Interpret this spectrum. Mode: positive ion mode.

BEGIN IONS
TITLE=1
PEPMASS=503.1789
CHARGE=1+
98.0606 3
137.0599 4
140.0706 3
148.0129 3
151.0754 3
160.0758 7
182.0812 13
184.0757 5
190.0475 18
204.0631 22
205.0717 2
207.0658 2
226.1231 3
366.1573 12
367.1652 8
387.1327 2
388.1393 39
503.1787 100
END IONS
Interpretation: Ion formula probably C26H28N2NaO7+. This ion alone may not settle the call. (p = 0.69). It comes off at 11.5 min.
Peak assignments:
  98.0606: C5H8NO+
  137.0599: C8H9O2+
  140.0706: C7H10NO2+
  151.0754: C9H11O2+
  160.0758: C10H10NO+
  182.0812: C9H12NO3+
  184.0757: C12H10NO+
  190.0475: C8H9NNaO3+
  204.0631: C9H11NNaO3+
  205.0717: C8H13O6+
  207.0658: C11H11O4+
  226.1231: C15H16NO+
  366.1573: C21H22N2O4+•
  367.1652: C21H23N2O4+ (C5H5NaO3 lost)
  387.1327: C21H20N2NaO4+ (C5H8O3 lost)
  388.1393: C20H22NO7+ (C6H6NNa lost)
  503.1787: C26H28N2NaO7+ precursor

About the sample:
Source given for the study: Streptomyces
Acquired on: Q Exactive
Genotype: wild type
Extract: methanol
Project: Comparative genomics metabolomics analysis of Streptomyces species
